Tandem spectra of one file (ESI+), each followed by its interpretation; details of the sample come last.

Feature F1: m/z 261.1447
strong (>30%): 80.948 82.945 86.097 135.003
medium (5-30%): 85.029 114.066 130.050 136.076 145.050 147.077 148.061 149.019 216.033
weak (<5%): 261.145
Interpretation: Ion formula probably C11H21N2O5+. Much of the strong signal is not assigned to this ion. Observed at 24 s.

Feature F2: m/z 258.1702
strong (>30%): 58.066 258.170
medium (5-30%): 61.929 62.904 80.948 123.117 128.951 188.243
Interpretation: Ion formula probably C13H24NO4+. Confidence 0.74. Observed at 48 s.
Candidates for C13H23NO4 [M+H]+, with the chance of each: 14% 4-oxo-4-(2,2,6,6-tetramethylpiperidin-4-yl)oxybutanoic acid, CC1(C)CC(OC(=O)CCC(=O)O)CC(C)(C)N1 | 4% COC(=O)CC(=O)OC1CC(C)(C)NC(C)(C)C1 | 82% not listed
Assigned peaks: 58.066 C3H8N+ | 123.117 C9H15+ | 258.170 C13H24NO4+ (precursor)

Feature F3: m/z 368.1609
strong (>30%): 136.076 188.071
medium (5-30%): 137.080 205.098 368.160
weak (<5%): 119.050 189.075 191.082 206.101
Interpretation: [M+H]+ of C20H21N3O4; probably YW dipeptide, NC(Cc1ccc(O)cc1)C(=O)NC(Cc1c[nH]c2ccccc12)C(=O)O or a near isomer. Likely class: Carboxylic acids and derivatives. Confidence 0.75. Observed at 152 s.
Candidates for C20H21N3O4 [M+H]+, with the chance of each: 75% YW dipeptide, NC(Cc1ccc(O)cc1)C(=O)NC(Cc1c[nH]c2ccccc12)C(=O)O | 25% not listed
Assigned peaks: 119.050 C8H7O+ | 136.076 C8H10NO+ | 188.071 C11H10NO2+ | 205.098 C11H13N2O2+ | 368.160 C20H22N3O4+ (precursor)

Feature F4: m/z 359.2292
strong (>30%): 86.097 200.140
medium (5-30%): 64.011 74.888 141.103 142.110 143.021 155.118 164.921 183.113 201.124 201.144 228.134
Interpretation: [M+H]+ of C16H30N4O5; a weak lead is Asn-Leu-Ile, CCC(C)C(NC(=O)C(CC(C)C)NC(=O)C(N)CC(N)=O)C(=O)O or something close to it. Likely class: Polypeptides. Confidence 0.52. Observed at 156 s.
Assigned peaks: 86.097 C5H12N+ | 141.103 C7H13N2O+ | 155.118 C8H15N2O+ | 183.113 C9H15N2O2+ | 200.140 C9H18N3O2+ | 201.124 C9H17N2O3+ | 228.134 C10H18N3O3+

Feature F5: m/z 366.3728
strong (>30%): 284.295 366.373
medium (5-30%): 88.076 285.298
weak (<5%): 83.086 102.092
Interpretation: [M+H]+ of C24H47NO; probably N-cyclohexyloctadecanamide, CCCCCCCCCCCCCCCCCC(=O)NC1CCCCC1 or a near isomer. Likely class: Fatty Acyls. Confidence 0.77. Observed at 470 s.
Candidates for C24H47NO [M+H]+, with the chance of each: 77% N-cyclohexyloctadecanamide, CCCCCCCCCCCCCCCCCC(=O)NC1CCCCC1 | 23% not listed
Assigned peaks: 83.086 C6H11+ | 88.076 C4H10NO+ | 284.295 C18H38NO+ (loss of C6H10) | 366.373 C24H48NO+ (precursor)

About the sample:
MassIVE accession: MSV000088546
